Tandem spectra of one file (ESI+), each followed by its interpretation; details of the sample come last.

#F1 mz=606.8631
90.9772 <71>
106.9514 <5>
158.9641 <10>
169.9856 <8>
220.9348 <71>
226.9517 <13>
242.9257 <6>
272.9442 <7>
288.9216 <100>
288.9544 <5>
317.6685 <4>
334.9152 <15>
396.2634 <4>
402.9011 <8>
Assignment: Reads as inorganic or metal-containing ion. Estimated probability 0.80. Elutes at 34 s.

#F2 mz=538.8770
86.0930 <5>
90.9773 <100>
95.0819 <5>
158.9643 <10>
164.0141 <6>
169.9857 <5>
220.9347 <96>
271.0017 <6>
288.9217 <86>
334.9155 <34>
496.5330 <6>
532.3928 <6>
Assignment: Reads as inorganic or metal-containing ion. Estimated probability 0.80. Elutes at 35 s.

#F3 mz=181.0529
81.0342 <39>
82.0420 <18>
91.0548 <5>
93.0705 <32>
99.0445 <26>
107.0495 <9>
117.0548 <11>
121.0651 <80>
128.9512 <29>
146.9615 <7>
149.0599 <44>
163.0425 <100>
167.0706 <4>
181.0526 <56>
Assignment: Best ion formula, uncertain: C6H13O4S+. This spectrum alone may not be enough to confirm it. Estimated probability 0.83. Elutes at 42 s.
Peaks:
- 181.0526: C6H13O4S+ (precursor)
- 163.0425: C6H11O3S+ loss of H2O
- 117.0548: C5H9O3+ loss of CH4OS
- 99.0445: C5H7O2+ loss of CH6O2S
- 81.0342: C5H5O+ loss of CH8O3S
Possible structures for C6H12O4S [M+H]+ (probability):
- C[S+]([O-])CCC(O)CC(=O)O (in silico), p=0.16
- not listed, p=0.84

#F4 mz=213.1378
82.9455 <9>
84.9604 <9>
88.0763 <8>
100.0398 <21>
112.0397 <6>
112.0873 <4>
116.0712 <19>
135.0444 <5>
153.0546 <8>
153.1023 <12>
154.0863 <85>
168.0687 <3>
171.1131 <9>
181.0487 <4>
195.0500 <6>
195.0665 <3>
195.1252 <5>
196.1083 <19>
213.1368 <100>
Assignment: Unknown. Elutes at 50 s.

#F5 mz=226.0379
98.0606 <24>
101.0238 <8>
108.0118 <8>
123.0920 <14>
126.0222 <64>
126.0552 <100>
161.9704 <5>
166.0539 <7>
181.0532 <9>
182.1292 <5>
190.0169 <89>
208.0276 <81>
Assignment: [M+H]+ of C6H11NO6S, probably succinoyltaurine, O=C(O)CCC(=O)NCCS(=O)(=O)O. Estimated probability 0.77. Elutes at 51 s.
Peaks:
- 208.0276: C6H10NO5S+ loss of H2O
- 190.0169: C6H8NO4S+ loss of 2 H2O
- 126.0552: C6H8NO2+ loss of H4O4S
- 126.0222: C2H8NO3S+ loss of C4H4O3
- 108.0118: C2H6NO2S+ loss of C4H6O4
- 101.0238: C4H5O3+ (piece *C(=O)CCC(=O)O)
- 98.0606: C5H8NO+ loss of CH4O5S
Possible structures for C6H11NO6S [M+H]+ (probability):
- succinoyltaurine, O=C(O)CCC(=O)NCCS(=O)(=O)O, p=0.77
- not listed, p=0.23

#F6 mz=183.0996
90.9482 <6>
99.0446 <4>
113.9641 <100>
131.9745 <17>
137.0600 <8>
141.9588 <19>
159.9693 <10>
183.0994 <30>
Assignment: Reads as inorganic or metal-containing ion. This scan alone may not settle the call. Estimated probability 0.72. Elutes at 130 s.

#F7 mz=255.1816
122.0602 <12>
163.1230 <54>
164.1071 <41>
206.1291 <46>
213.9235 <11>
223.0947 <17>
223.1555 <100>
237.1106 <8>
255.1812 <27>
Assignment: Mass differences fit CH4O to 223.1555. Small ions: 164.1071 C10H14NO+, 163.1230 C10H15N2+, 122.0602 C7H8NO+. Candidate ion formulas, none certain: C12H23N4O2+ (71% of fragment height). Elutes at 160 s.

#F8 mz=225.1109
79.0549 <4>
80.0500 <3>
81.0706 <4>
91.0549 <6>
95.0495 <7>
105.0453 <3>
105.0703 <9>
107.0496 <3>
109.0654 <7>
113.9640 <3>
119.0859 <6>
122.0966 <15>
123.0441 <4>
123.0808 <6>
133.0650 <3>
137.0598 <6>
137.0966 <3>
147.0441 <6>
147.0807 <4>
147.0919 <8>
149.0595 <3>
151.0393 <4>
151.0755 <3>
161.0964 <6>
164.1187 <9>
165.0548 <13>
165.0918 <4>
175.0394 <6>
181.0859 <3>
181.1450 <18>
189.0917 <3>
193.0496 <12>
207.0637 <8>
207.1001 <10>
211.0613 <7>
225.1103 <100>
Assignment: Best ion formula, uncertain: C10H18NaO4+. This spectrum alone may not be enough to confirm it. Elutes at 163 s.

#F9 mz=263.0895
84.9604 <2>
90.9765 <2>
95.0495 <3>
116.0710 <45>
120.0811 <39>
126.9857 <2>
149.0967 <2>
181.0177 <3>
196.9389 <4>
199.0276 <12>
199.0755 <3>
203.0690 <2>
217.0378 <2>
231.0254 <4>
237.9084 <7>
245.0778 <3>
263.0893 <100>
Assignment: Small ions: 120.0811 C8H10N+, 116.0710 C5H10NO2+, 95.0495 C6H7O+. Elutes at 168 s.

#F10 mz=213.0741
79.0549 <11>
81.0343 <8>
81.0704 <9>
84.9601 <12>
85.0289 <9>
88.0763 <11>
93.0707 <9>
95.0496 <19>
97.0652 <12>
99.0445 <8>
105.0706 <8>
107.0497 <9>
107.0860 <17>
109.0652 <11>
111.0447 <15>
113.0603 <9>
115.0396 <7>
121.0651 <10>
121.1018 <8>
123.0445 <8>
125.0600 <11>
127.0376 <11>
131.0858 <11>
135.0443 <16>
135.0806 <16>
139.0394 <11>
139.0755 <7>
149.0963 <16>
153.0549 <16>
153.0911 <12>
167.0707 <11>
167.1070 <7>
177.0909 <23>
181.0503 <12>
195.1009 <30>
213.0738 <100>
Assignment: Best ion formula, uncertain: C8H14NaO5+. This spectrum alone may not be enough to confirm it. Estimated probability 0.66. Elutes at 171 s.
Peaks:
- 213.0738: C8H14NaO5+ (precursor)
- 153.0549: C8H9O3+ loss of H5NaO2
- 139.0755: C8H11O2+ loss of H3NaO3
- 139.0394: C7H7O3+ loss of CH7NaO2
- 135.0443: C8H7O2+ loss of H7NaO3
- 127.0376: C4H8NaO3+ loss of C4H6O2
- 125.0600: C7H9O2+ loss of CH5NaO3
- 123.0445: C7H7O2+ loss of CH7NaO3
- 121.0651: C8H9O+ loss of H5NaO4
- 115.0396: C5H7O3+ loss of C3H7NaO2
- 113.0603: C6H9O2+ loss of C2H5NaO3
- 111.0447: C6H7O2+ loss of C2H7NaO3
- 109.0652: C7H9O+ loss of CH5NaO4
- 107.0497: C7H7O+ loss of CH7NaO4
- 105.0706: C8H9+ loss of H5NaO5
- 99.0445: C5H7O2+ loss of C3H7NaO3
- 97.0652: C6H9O+ loss of C2H5NaO4
- 95.0496: C6H7O+ loss of C2H7NaO4
- 93.0707: C7H9+ loss of CH5NaO5
- 85.0289: C4H5O2+ loss of C4H9NaO3
- 81.0704: C6H9+ loss of C2H5NaO5
- 81.0343: C5H5O+ loss of C3H9NaO4
- 79.0549: C6H7+ loss of C2H7NaO5

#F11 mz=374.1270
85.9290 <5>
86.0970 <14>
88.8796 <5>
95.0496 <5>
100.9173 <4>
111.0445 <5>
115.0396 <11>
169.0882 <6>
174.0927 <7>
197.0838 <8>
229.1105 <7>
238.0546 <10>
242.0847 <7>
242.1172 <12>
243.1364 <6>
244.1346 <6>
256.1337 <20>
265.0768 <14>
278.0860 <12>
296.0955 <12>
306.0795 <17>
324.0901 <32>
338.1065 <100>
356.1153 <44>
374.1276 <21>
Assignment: Mass differences fit 2 H2O to 338.1065. Small ions: 115.0396 C5H7O3+, 86.0970 C5H12N+. Candidate ion formulas, none certain: C18H21N3O4P+ (94% of fragment height); C19H21ClN3O3+ (84% of fragment height). Elutes at 176 s.

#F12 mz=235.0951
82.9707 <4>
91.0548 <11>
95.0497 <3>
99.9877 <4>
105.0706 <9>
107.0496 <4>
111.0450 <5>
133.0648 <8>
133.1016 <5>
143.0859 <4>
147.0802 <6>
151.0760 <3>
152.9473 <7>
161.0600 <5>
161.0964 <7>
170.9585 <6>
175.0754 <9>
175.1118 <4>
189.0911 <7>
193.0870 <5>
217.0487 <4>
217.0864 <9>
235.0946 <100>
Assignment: Best ion formula, uncertain: C11H16NaO4+. Another ion of the same compound would help confirm this. Estimated probability 0.75. Elutes at 188 s.
Peaks:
- 235.0946: C11H16NaO4+ (precursor)
- 193.0870: C11H13O3+ loss of H3NaO
- 175.0754: C11H11O2+ loss of H5NaO2
- 161.0964: C11H13O+ loss of H3NaO3
- 161.0600: C10H9O2+ loss of CH7NaO2
- 151.0760: C9H11O2+ loss of C2H5NaO2
- 147.0802: C10H11O+ loss of CH5NaO3
- 143.0859: C11H11+ loss of H5NaO4
- 133.1016: C10H13+ loss of CH3NaO4
- 133.0648: C9H9O+ loss of C2H7NaO3
- 111.0450: C6H7O2+ loss of C5H9NaO2
- 107.0496: C7H7O+ loss of C4H9NaO3
- 105.0706: C8H9+ loss of C3H7NaO4
- 95.0497: C6H7O+ loss of C5H9NaO3
- 91.0548: C7H7+ loss of C4H9NaO4

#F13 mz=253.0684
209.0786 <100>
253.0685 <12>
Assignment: C10H14NaO6+; most likely C10H14O6 as [M+Na]+. No structure assigned. Estimated probability 0.89. Elutes at 199 s.
Peaks:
- 253.0685: C10H14NaO6+ (precursor)
- 209.0786: C9H14NaO4+ loss of CO2
Possible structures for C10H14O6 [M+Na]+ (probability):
- 3,8-dioxodecanedioic acid, O=C(O)CC(=O)CCCCC(=O)CC(=O)O, p=0.15
- not listed, p=0.85

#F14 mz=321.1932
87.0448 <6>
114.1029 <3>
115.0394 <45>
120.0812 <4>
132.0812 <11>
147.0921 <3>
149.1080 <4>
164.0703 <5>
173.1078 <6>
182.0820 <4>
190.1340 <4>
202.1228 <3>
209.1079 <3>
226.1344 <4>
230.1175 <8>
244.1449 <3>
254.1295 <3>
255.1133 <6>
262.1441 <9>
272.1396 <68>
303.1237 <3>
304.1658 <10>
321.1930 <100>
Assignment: Candidate ion formulas, none certain: C16H25N4O3+ (96% of fragment height). Top candidate: [M+H]+ of C16H24N4O3. Under C16H25N4O3+: assigned ions: 304.1658 C16H22N3O3+, 272.1396 C15H18N3O2+, 262.1441 C15H20NO3+, 254.1295 C15H16N3O+, 244.1449 C14H18N3O+, 230.1175 C14H16NO2+, 226.1344 C14H16N3+, 209.1079 C14H13N2+, 202.1228 C13H16NO+, 190.1340 C11H16N3+, 182.0820 C9H12NO3+, 173.1078 C11H13N2+, 164.0703 C9H10NO2+, 149.1080 C9H13N2+, 147.0921 C9H11N2+, 132.0812 C9H10N+, 120.0812 C8H10N+, 115.0394 C5H7O3+, 114.1029 C5H12N3+, 87.0448 C4H7O2+. Elutes at 200 s.

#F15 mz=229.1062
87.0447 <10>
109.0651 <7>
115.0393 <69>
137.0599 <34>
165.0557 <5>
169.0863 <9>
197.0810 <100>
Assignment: Best ion formula, uncertain: C11H17O5+. Estimated probability 0.71. Elutes at 203 s.
Peaks:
- 197.0810: C10H13O4+ loss of CH4O
- 169.0863: C9H13O3+ loss of C2H4O2
- 165.0557: C9H9O3+ loss of C2H8O2
- 137.0599: C8H9O2+ loss of C3H8O3
- 115.0393: C5H7O3+ loss of C6H10O2
- 109.0651: C7H9O+ loss of C4H8O4
- 87.0447: C4H7O2+ loss of C7H10O3

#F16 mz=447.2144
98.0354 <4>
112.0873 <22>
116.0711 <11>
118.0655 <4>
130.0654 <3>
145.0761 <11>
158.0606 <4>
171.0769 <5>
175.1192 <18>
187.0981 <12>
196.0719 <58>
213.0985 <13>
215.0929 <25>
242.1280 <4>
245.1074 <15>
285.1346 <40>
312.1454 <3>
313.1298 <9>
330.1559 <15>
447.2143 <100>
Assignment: Small ions: 171.0769 C7H11N2O3+, 145.0761 C9H9N2+, 130.0654 C9H8N+, 118.0655 C8H8N+, 116.0711 C5H10NO2+, 112.0873 C5H10N3+. Candidate ion formulas, none certain: C24H27N6O3+ (100% of fragment height). Elutes at 210 s.

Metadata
Source: Stachytarpheta cayennensis
Acquired on: Q Exactive
Preparation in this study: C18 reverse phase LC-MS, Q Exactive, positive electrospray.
Sample metadata: extract: methanol-water (4:1); material: plant; latitude and longitude as deposited: 21.64 N, 158.07 W; method: C18 reverse phase, positive mode, Q Exactive
Title: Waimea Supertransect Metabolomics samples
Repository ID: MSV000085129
